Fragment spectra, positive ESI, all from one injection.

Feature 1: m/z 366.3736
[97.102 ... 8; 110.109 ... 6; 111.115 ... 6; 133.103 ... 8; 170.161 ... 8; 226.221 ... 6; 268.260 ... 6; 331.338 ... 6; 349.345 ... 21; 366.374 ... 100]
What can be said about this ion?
A weak lead: FA 24:1 amide, C24H47NO, [M+H]+. Eluted at 6.4 min.
Peaks:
  97.102: C7H13+
  111.115: C8H15+
  133.103: C10H13+
  331.338: C24H43+ (loss of H2O + NH3)
  349.345: C24H45O+ (loss of NH3)
  366.374: precursor

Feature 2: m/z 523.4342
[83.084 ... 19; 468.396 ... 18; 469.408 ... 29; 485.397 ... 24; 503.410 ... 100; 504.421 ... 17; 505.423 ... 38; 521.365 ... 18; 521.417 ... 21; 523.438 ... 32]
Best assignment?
Losses from the precursor: H2O to 505.423. Formula candidates: C32H59O5+, score 0.88. The first would be C32H58O5 as [M+H]+. Under C32H59O5+: fragments: 505.423 C32H57O4+, 469.408 C32H53O2+, 83.084 C6H11+. Eluted at 5.6 min.

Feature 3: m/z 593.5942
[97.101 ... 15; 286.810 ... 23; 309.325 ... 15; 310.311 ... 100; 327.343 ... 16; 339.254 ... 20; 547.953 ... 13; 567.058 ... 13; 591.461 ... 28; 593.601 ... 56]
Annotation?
Best ion formula, uncertain: C38H77N2O2+. A better scan would help confirm this. Eluted at 6.1 min.

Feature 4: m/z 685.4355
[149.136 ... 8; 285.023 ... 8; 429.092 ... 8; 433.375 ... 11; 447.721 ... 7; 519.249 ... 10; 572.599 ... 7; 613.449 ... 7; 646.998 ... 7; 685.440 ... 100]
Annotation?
Best ion formula, uncertain: C42H63NaO4P+. This ion alone may not settle the call. Eluted at 6.1 min.

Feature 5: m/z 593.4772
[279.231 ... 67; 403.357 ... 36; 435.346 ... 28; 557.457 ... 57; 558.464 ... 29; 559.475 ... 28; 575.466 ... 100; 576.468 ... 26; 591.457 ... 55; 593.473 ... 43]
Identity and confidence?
Best ion formula, uncertain: C36H65O6+. Eluted at 5.6 min.

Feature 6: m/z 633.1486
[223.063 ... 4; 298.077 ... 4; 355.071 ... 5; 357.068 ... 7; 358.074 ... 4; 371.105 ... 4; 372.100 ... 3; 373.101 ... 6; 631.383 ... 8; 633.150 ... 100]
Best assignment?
Best ion formula, uncertain: C27H30NaO16+. This ion alone may not settle the call. Eluted at 5.7 min.
Peaks:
  223.063: C11H11O5+
  355.071: C8H19O15+
  357.068: C11H17O13+
  633.150: precursor

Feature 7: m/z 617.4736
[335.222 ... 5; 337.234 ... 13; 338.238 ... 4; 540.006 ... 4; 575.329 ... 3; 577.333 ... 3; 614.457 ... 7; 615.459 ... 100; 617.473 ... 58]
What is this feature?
Best ion formula, uncertain: C36H66NaO6+. Eluted at 5.7 min.

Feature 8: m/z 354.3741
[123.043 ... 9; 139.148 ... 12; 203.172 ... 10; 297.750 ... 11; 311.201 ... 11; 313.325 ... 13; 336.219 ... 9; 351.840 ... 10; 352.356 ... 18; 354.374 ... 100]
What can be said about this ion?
Best ion formula, uncertain: C23H48NO+. A better scan would help confirm this. Eluted at 6.2 min.

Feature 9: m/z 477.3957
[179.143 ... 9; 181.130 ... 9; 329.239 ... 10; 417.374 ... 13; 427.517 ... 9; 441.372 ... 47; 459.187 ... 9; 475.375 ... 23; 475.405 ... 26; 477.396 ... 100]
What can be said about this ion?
Best ion formula, uncertain: C30H53O4+. Eluted at 5.8 min.

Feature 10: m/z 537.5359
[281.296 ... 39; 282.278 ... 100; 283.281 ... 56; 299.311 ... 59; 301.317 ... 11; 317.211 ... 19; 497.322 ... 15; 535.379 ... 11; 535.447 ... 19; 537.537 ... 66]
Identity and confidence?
Best ion formula, uncertain: C34H69N2O2+. Eluted at 6.0 min.

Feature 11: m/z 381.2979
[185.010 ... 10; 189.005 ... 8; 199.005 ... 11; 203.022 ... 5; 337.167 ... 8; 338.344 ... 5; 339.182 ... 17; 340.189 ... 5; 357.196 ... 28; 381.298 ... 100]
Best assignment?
Best ion formula, uncertain: C21H42NaO4+. This ion alone may not settle the call. Eluted at 5.5 min.

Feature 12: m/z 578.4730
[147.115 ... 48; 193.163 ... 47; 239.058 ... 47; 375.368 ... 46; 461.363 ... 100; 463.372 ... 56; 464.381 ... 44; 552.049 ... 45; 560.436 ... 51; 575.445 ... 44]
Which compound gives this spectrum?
No confident match or formula. Eluted at 5.6 min.

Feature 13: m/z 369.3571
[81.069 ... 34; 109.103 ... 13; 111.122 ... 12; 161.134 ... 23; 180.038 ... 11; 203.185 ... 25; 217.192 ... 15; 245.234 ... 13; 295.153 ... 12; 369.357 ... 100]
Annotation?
Not annotated. Eluted at 5.8 min.

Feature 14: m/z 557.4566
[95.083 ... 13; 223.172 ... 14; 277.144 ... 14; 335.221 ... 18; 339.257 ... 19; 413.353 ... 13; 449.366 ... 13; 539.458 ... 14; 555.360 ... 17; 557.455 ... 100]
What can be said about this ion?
The ion is C36H61O4+. A better scan would help confirm this. Eluted at 5.5 min.

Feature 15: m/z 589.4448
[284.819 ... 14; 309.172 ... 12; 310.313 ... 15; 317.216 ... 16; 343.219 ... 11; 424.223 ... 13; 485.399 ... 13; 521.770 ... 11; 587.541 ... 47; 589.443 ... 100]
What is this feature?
Best ion formula, uncertain: C34H62NaO6+. This ion alone may not settle the call. Eluted at 6.0 min.

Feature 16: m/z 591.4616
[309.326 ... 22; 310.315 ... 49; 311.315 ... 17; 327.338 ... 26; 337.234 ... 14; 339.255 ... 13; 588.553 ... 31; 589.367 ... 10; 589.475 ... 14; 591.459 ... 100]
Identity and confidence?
Best ion formula, uncertain: C36H63O6+. A better scan would help confirm this. Much of the strong signal is not assigned to this ion. Eluted at 6.2 min.

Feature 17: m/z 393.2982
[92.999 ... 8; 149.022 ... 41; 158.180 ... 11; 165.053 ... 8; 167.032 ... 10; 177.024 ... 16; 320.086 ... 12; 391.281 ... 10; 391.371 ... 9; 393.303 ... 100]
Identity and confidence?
Best ion formula, uncertain: C24H41O4+. A better scan would help confirm this. Eluted at 5.9 min.

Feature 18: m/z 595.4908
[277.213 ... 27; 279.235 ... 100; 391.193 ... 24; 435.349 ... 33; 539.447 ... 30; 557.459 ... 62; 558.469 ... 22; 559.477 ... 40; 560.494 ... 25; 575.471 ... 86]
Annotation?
Best ion formula, uncertain: C36H67O6+. A better scan would help confirm this. Eluted at 5.6 min.

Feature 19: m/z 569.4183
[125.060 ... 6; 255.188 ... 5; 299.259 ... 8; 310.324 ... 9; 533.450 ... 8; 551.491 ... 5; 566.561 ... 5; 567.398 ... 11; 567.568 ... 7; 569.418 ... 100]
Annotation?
Best ion formula, uncertain: C34H58NaO5+. This ion alone may not settle the call. Eluted at 5.7 min.

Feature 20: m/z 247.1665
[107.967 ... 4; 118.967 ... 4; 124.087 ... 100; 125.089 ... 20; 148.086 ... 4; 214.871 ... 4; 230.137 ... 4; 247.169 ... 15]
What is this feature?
The ion is C12H19N6+. A better scan would help confirm this. Eluted at 5.9 min.
Peaks:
  124.087: C6H10N3+
  247.169: precursor

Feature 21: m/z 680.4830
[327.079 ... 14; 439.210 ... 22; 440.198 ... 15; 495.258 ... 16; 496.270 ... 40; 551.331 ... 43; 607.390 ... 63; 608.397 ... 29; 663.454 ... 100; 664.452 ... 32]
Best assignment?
Best ion formula, uncertain: C42H67NO4P+. Class: Organic phosphoric acids and derivatives. Eluted at 6.3 min.
Peaks:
  440.198: C25H31NO4P+
  551.331: C34H48O4P+
  607.390: C38H56O4P+ (loss of C4H11N)
  663.454: C42H64O4P+ (loss of NH3)
  664.452: C41H63NO4P+ (loss of CH4)

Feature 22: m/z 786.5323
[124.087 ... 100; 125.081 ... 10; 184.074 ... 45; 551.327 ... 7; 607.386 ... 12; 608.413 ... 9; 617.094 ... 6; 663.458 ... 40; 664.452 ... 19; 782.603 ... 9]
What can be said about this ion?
Best ion formula, uncertain: C42H77NO10P+. A better scan would help confirm this. Eluted at 6.3 min.
Peaks:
  663.458: C35H68O9P+

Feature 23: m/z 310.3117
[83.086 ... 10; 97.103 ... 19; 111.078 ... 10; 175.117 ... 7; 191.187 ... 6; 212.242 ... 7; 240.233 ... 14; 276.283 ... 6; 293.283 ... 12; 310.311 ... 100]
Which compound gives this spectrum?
Likely the lipid FA 20:1 amide (C20H39NO, [M+H]+). Eluted at 5.6 min.

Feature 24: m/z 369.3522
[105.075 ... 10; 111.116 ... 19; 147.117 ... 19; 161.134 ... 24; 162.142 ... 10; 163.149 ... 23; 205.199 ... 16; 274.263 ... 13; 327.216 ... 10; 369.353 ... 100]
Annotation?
Fragments with one fitting formula: 163.149 C12H19+, 111.116 C8H15+. Eluted at 5.9 min.

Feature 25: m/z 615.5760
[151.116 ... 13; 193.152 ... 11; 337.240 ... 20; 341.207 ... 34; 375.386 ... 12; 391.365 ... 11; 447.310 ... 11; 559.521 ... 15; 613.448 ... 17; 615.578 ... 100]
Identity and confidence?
Best ion formula, uncertain: C38H76N2NaO2+. This ion alone may not settle the call. Eluted at 6.1 min.

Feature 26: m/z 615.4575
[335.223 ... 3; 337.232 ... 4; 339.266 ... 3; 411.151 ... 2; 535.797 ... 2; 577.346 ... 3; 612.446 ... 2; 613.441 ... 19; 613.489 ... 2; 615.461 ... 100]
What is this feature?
Best ion formula, uncertain: C38H63O6+. A better scan would help confirm this. Eluted at 5.6 min.

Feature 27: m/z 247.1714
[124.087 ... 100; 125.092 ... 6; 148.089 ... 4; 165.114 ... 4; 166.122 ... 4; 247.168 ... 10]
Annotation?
The ion at 124.087 would be the monomer if this is a proton-bound dimer. Formula candidates: C16H23O2+, score 0.24. Eluted at 6.1 min.

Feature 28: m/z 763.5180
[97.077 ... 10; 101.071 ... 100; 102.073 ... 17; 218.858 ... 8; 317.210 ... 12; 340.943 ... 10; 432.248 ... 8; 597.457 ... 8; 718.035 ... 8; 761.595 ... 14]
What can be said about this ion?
Best ion formula, uncertain: C42H77NaO8P+. This ion alone may not settle the call. Much of the strong signal is not assigned to this ion. Eluted at 6.3 min.

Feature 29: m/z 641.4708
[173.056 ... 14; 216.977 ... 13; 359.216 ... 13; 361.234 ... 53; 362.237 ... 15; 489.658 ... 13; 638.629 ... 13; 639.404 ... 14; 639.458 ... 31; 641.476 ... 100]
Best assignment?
Best ion formula, uncertain: C40H65O6+. A better scan would help confirm this. Eluted at 6.0 min.

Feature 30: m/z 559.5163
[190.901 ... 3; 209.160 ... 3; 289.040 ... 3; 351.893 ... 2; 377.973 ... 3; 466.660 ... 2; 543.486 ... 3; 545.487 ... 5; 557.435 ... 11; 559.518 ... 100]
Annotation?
Best ion formula, uncertain: C34H68N2NaO2+. This ion alone may not settle the call. Eluted at 6.0 min.

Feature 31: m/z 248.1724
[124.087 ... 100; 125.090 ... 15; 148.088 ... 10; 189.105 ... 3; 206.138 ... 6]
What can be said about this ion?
Best ion formula, uncertain: C12H19N6+. The selected precursor is its M+1 isotope peak. Eluted at 6.1 min.

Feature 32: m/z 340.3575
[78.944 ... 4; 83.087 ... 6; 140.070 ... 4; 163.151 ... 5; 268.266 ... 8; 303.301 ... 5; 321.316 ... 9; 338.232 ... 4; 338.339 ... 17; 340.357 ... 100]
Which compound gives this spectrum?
Best ion formula, uncertain: C22H46NO+. A better scan would help confirm this. Eluted at 6.3 min.

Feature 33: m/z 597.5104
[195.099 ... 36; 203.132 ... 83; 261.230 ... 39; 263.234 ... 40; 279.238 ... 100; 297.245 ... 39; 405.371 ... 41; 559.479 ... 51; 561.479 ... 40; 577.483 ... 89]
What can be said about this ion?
Best ion formula, uncertain: C36H69O6+. A better scan would help confirm this. Much of the strong signal is not assigned to this ion. Eluted at 5.9 min.

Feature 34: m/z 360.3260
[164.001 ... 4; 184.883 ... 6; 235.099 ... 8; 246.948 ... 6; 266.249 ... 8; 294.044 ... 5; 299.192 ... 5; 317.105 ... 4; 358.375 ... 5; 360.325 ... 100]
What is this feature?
The ion is C22H43NNaO+. This ion alone may not settle the call. Eluted at 5.9 min.

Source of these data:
Sample origin: Homo sapiens
MS platform: maXis
Study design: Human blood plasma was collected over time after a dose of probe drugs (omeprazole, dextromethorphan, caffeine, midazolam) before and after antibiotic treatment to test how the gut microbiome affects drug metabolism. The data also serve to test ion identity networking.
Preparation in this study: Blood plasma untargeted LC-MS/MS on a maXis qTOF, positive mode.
Clinical group: after antibiotics
Material: blood plasma
Method: LC-MS/MS positive mode maXis
Treatment: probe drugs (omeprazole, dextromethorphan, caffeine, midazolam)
Time: 000 min after dosing
Dataset: INN - Drug Metabolism Blood
Keywords: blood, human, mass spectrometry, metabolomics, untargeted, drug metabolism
